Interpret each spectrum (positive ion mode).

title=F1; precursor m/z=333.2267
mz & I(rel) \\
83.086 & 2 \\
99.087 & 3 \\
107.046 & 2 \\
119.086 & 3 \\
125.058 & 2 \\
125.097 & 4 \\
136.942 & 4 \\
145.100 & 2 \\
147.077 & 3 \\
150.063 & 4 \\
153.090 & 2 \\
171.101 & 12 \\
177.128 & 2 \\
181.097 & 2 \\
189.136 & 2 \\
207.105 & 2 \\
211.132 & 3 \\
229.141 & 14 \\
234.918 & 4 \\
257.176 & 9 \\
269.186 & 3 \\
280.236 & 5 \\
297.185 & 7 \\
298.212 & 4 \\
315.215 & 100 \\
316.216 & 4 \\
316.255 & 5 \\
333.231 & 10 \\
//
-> Candidate ion formulas, none certain: C17H33O6+ (44% of fragment height). Top candidate: [M+H]+ of C17H32O6. Assuming C17H33O6+: main product ions: 315.215 C17H31O5+, 257.176 C14H25O4+, 171.101 C9H15O3+. Neutral losses: H2O to 315.215. Retention 32 s.

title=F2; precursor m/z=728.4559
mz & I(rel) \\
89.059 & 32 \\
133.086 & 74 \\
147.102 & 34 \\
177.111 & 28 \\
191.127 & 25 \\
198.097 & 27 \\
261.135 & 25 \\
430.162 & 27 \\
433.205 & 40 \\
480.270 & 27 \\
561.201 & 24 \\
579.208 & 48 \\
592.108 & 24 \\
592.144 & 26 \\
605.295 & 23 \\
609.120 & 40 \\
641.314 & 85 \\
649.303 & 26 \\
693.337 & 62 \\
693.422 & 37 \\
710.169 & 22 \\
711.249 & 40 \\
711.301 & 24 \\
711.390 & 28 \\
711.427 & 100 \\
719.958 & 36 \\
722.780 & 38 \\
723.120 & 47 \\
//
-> Neutral losses: NH3 to 711.427, H2O + NH3 to 693.422. Fragments with one fitting formula: 89.059 C4H9O2+. Possible markers: 89.059 (polyethylene glycol unit). Retention 21 s.

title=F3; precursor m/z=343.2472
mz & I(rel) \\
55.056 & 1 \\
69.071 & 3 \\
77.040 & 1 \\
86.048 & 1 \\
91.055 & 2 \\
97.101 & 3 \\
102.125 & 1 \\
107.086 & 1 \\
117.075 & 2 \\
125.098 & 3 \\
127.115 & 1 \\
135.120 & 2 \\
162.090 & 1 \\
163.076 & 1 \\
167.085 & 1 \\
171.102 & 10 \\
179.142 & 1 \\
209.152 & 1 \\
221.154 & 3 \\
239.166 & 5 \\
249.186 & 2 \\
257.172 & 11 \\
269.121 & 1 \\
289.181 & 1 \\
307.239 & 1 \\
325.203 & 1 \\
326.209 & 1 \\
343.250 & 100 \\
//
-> Best ion formula, uncertain: C19H35O5+. This ion alone may not settle the call. Retention 34 s.

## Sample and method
Organism or sample type: Homo sapiens
Study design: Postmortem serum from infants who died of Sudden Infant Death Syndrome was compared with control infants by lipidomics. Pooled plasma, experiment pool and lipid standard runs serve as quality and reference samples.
Run details: material: postmortem serum; clinical group: control (non-SIDS death); method: positive mode
Project: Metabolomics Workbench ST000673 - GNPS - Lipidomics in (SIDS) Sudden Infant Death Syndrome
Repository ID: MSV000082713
